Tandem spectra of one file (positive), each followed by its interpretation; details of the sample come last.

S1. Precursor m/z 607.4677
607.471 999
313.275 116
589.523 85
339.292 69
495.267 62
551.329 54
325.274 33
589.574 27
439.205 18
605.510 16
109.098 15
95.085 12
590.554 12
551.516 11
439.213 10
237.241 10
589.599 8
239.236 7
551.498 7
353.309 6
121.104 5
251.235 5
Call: Tentative composition C35H68KO5+. Another ion of the same compound would help confirm this. tR 475 s.

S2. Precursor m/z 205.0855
149.023 999 C8H5O3+ (loss of C4H8)
163.965 163
93.069 104 C7H9+ (loss of C5H4O3)
121.029 87 C7H5O2+ (loss of C5H8O)
128.957 85
135.115 81
79.053 75
91.059 66
65.040 60
121.098 54
77.039 52 C6H5+ (loss of C6H8O3)
163.022 38
67.057 37
122.944 33
102.965 30
81.071 27
149.134 24
121.111 22
51.024 21
Call: Ion C12H13O3+, likely [M+H]+ of C12H12O3; structure open. Estimated probability 0.80. tR 477 s.

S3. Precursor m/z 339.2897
339.290 999 C21H39O3+ precursor
69.072 168
135.116 160 C10H15+
121.101 158 C9H13+
83.086 151 C6H11+
265.253 142 C18H33O+ (loss of C3H6O2)
95.086 138 C7H11+
81.071 119 C6H9+
55.057 116
97.101 101 C7H13+
247.242 96 C18H31+ (loss of C3H8O3)
67.056 90
149.132 85 C11H17+ (loss of C10H22O3)
109.101 78 C8H13+
57.036 68
93.070 60 C7H9+
57.072 56
123.117 48 C9H15+
107.086 47 C8H11+
79.055 42 C6H7+
163.148 41 C12H19+ (loss of C9H20O3)
71.087 37
111.117 35 C8H15+
139.111 31 C9H15O+
177.163 25 C13H21+ (loss of C8H18O3)
165.163 25 C12H21+ (loss of C9H18O3)
125.096 24 C8H13O+
153.127 24 C10H17O+ (loss of C11H22O2)
151.148 22 C11H19+ (loss of C10H20O3)
85.102 22 C6H13+
137.132 19 C10H17+
97.065 19 C6H9O+
191.179 17 C14H23+ (loss of C7H16O3)
111.080 15 C7H11O+
167.142 15 C11H19O+ (loss of C10H20O2)
205.194 11 C15H25+ (loss of C6H14O3)
Call: Ion formula C21H39O3+; adduct and structure open. Class: Glycerolipids. Possibly formed in the source. Estimated probability 1.00. tR 480 s.

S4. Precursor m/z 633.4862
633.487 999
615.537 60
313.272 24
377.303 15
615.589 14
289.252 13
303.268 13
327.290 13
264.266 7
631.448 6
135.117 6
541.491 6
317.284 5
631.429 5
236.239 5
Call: Ion formula C37H70KO5+; adduct and structure open. Another ion of the same compound would help confirm this. tR 480 s.

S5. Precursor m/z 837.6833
837.683 999 C47H95N2NaO6P+ precursor
778.610 274 C44H86NNaO6P+ (loss of C3H9N)
654.618 128
834.988 10
632.634 8
146.981 7
Call: Probably SM 42:1;O2, C47H95N2O6P, as [M+Na]+. Estimated probability 0.84. tR 481 s.

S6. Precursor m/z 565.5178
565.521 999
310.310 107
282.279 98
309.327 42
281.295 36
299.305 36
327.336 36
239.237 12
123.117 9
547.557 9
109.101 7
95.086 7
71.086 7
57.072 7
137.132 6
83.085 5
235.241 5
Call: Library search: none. No confident formula. By mass alone: 137.132 C10H17+, 123.117 C9H15+, 109.101 C8H13+, 95.086 C7H11+, 83.085 C6H11+, 71.086 C5H11+. tR 485 s.

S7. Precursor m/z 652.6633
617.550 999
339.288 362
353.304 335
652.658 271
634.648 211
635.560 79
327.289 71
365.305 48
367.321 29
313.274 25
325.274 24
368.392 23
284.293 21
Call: Tentative composition C42H86NO3+. tR 498 s.

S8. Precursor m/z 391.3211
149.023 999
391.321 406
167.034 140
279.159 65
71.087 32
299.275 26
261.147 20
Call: Ion C25H43O3+, likely [M+H]+ of C25H42O3; structure open. tR 503 s.

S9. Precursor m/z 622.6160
604.604 999 C40H78NO2+ (loss of H2O)
236.237 473 C16H30N+
622.616 261 C40H80NO3+ precursor
264.268 125 C18H34N+
586.593 100 C40H76NO+ (loss of 2 H2O)
254.248 74 C16H32NO+
224.237 43 C15H30N+
574.593 27
Call: Tentatively the lipid Cer 40:1;O2 (C40H79NO3, [M+H]+). Estimated probability 0.56. tR 511 s.

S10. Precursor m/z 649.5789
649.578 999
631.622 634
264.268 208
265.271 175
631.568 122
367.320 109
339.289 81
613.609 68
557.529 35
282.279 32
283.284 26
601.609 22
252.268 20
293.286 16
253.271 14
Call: Ion formula C41H77O5+; adduct and structure open. Another ion of the same compound would help confirm this. tR 511 s.

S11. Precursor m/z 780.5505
780.551 999 C44H79NO8P+ precursor
721.478 116 C41H70O8P+ (loss of C3H9N)
597.481 91
698.574 78 C44H76NO5+ (loss of H3O3P)
481.391 40
778.011 37
639.610 29
720.580 28
549.488 25 C35H65O4+
535.436 24 C33H59O5+
575.503 22 C37H67O4+
493.340 19
493.391 17
429.098 16
509.417 15 C31H57O5+
184.072 15 C5H15NO4P+
507.397 15 C31H56O3P+
146.981 14
577.520 14 C37H69O4+
341.017 12
656.628 12
605.548 11 C39H73O4+ (loss of C5H6NO4P)
467.250 11
627.534 10 C41H71O4+ (loss of C3H8NO4P)
763.612 9
479.333 9
745.616 9
744.640 9
727.620 9
355.067 8
281.048 8
415.039 7
722.578 7
720.535 7 C42H75NO6P+ (loss of C2H4O2)
639.525 6
596.490 6
Call: Tentative composition C44H79NO8P+. Class: Glycerophospholipids. Estimated probability 0.76. tR 514 s.

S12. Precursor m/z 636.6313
618.619 999 C41H80NO2+ (loss of H2O)
636.631 526 C41H82NO3+ precursor
522.594 423 C36H76N+ (loss of C5H6O3)
264.267 182 C18H34N+
600.609 143 C41H78NO+ (loss of 2 H2O)
601.522 95
278.284 83 C19H36N+
339.291 42
619.538 38
284.329 33
282.281 32
588.609 31
601.593 29
252.269 27
264.286 26
619.607 25
337.267 23
250.253 22
Call: Tentatively the lipid Cer 41:1;O2 (C41H81NO3, [M+H]+). Estimated probability 0.52. tR 518 s.

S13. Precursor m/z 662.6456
644.634 999 C43H82NO2+ (loss of H2O)
662.644 365 C43H84NO3+ precursor
278.283 356 C19H36N+
626.624 101 C43H80NO+ (loss of 2 H2O)
296.293 60 C19H38NO+
264.269 51 C18H34N+
266.284 33
657.655 29
614.624 21
Call: Tentatively the lipid Cer 43:2;O2 (C43H83NO3, [M+H]+). Estimated probability 0.59. tR 519 s.

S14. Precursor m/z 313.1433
149.023 999 C8H5O3+ (loss of C11H16O)
91.055 743 C7H7+
205.084 222 C12H13O3+ (loss of C7H8O)
313.146 167 C19H21O4+ precursor
210.926 100
257.246 98
239.074 55
263.236 53
271.941 45
57.075 33
121.027 24
69.069 20
85.102 20
Call: Likely Benzyl butyl phthalate, CCCCOC(=O)c1ccccc1C(=O)OCc1ccccc1 or a close isomer (C19H20O4, [M+H]+). Class: Benzene and substituted derivatives. Estimated probability 0.80. tR 520 s.
Structure candidates for C19H20O4 [M+H]+, most likely first: Benzyl butyl phthalate, CCCCOC(=O)c1ccccc1C(=O)OCc1ccccc1: 44%; none of these: 56%

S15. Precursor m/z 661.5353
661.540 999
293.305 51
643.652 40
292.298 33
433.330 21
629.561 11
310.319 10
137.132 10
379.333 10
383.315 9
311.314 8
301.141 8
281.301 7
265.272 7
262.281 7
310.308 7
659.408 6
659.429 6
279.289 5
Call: Tentative composition C39H74NaO6+. Another ion of the same compound would help confirm this. tR 524 s.

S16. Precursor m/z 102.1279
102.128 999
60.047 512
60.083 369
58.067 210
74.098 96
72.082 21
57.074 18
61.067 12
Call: Tentative composition C6H16N+. tR 525 s.

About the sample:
Source: Homo sapiens
Sample metadata: strain: Huh7 Lok cell line; method: QTOF positive mode; dose: 200 uM; time: 24 h; medium: delipidated serum DMEM; material: cells; treatment: oleic acid; genotype: empty vector
Study: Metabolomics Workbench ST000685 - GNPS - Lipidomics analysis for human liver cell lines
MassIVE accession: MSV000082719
